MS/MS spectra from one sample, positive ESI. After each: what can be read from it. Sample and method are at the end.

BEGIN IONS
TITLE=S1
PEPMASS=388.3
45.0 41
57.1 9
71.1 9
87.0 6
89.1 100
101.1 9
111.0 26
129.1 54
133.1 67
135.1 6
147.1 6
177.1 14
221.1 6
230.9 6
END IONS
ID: Ion formula probably C20H38NO6+. The call may need more than this one scan. RT = 1.3 min

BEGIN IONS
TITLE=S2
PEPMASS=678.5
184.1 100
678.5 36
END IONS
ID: Composition C37H77NO7P+; not identified further. This scan alone may not settle the call. RT = 1.3 min

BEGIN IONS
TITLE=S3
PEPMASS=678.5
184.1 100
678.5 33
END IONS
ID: Composition C37H77NO7P+; not identified further. This scan alone may not settle the call. RT = 1.3 min

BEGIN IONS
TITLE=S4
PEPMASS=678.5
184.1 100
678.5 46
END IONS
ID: Composition C37H77NO7P+; not identified further. This scan alone may not settle the call. RT = 1.4 min

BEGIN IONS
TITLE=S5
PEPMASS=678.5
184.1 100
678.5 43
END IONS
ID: Composition C37H77NO7P+; not identified further. This scan alone may not settle the call. RT = 1.4 min

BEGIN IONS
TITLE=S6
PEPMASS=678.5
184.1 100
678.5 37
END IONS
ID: Composition C37H77NO7P+; not identified further. This scan alone may not settle the call. RT = 1.4 min

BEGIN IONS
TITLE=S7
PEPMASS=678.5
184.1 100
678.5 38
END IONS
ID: Composition C37H77NO7P+; not identified further. This scan alone may not settle the call. RT = 1.5 min

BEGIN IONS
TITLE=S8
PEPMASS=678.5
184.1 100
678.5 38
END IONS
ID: Composition C37H77NO7P+; not identified further. This scan alone may not settle the call. RT = 1.5 min

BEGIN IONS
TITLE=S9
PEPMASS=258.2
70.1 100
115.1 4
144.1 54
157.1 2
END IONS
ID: Ion formula probably C13H24NO4+. The call may need more than this one scan. RT = 1.6 min

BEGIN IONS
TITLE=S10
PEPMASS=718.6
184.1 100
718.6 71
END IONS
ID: Ion formula probably C40H81NO7P+. This scan alone may not settle the call. RT = 1.8 min

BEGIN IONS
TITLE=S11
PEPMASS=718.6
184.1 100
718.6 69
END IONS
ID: Ion formula probably C40H81NO7P+. This scan alone may not settle the call. RT = 1.8 min

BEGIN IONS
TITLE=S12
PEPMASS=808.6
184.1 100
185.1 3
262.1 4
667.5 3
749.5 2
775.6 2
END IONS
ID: Ion formula probably C45H79NO9P+. RT = 1.9 min

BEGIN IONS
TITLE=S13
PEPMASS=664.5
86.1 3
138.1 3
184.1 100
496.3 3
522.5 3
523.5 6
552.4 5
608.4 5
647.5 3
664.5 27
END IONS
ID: Composition C36H75NO7P+; not identified further. This scan alone may not settle the call. RT = 1.9 min

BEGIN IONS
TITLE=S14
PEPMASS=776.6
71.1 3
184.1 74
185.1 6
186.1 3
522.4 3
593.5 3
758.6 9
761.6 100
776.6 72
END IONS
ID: Ion formula probably C43H87NO8P+. This scan alone may not settle the call. RT = 1.9 min

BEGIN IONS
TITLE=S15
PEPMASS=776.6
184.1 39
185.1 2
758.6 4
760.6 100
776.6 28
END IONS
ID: Ion formula probably C43H87NO8P+. This scan alone may not settle the call. RT = 1.9 min

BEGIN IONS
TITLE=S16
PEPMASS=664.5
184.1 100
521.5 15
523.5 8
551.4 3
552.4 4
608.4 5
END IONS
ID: Composition C36H75NO7P+; not identified further. This scan alone may not settle the call. RT = 1.9 min

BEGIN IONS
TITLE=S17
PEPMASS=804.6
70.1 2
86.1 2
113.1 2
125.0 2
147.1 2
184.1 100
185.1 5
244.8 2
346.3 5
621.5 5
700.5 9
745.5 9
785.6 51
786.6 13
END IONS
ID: Ion formula probably C45H91NO8P+. RT = 1.9 min

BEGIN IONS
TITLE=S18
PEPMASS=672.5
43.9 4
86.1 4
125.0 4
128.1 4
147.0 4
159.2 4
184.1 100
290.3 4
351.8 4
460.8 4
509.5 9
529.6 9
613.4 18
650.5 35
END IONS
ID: Ion formula probably C33H70NO12+. The call may need more than this one scan. RT = 2.0 min

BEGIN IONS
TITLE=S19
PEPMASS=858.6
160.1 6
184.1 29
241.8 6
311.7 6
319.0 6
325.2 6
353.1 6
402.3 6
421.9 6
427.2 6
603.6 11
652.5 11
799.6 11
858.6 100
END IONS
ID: Ion formula probably C49H90NNaO7P+. This ion alone may not settle the call. RT = 2.0 min

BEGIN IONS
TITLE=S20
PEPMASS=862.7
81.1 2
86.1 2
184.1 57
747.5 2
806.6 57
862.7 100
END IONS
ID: Ion formula probably C51H93NO7P+. RT = 2.0 min

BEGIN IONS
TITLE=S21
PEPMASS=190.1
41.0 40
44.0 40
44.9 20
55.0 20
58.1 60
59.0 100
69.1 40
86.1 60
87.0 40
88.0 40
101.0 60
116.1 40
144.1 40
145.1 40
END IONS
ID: Ion formula probably C10H12N3O+. The call may need more than this one scan. RT = 2.0 min

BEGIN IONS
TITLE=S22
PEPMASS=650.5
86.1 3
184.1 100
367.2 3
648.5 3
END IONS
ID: A weak lead: PC 26:0, C34H68NO8P, [M+H]+. This scan alone may not settle the call. RT = 2.1 min

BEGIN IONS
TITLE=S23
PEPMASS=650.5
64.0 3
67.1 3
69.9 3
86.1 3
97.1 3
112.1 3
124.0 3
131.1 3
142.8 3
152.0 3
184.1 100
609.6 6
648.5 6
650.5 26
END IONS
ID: Probably PC 26:0, C34H68NO8P, as [M+H]+. This scan alone may not settle the call. RT = 2.1 min

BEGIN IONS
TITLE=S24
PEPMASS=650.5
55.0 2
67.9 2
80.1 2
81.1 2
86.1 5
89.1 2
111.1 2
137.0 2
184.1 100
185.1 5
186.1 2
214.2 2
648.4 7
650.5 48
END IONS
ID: Ion formula probably C34H69NO8P+. This scan alone may not settle the call. RT = 2.2 min

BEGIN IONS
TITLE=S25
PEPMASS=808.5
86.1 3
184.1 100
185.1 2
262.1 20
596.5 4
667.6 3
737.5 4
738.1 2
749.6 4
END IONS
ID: Ion formula probably C45H79NO9P+. RT = 2.2 min

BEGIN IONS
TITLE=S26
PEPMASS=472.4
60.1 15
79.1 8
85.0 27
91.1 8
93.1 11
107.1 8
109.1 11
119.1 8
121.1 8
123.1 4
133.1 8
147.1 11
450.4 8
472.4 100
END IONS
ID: Ion formula probably C26H50NO6+. The call may need more than this one scan. RT = 2.3 min

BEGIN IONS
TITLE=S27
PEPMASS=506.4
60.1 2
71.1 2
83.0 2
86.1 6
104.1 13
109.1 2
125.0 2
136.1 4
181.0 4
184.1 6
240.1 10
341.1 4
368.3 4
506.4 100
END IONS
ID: Ion formula probably C30H52NO5+. The call may need more than this one scan. RT = 2.5 min

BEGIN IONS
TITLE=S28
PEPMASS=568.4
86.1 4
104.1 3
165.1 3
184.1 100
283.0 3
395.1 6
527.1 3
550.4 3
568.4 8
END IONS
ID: Composition C27H55NO9P+; not identified further. RT = 2.6 min

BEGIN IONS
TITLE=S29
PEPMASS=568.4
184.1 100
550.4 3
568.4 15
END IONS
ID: C27H55NO9P+; most likely C27H54NO9P as [M+H]+. No structure assigned. Likely class: Glycerophospholipids. This scan alone may not settle the call. RT = 2.6 min

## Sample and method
Organism: Homo sapiens
Mass spectrometer: ABI Sciex 6600 TripleTOF
Material: breast cancer cells
Strain: MCF-7
Genotype: wild type
Sample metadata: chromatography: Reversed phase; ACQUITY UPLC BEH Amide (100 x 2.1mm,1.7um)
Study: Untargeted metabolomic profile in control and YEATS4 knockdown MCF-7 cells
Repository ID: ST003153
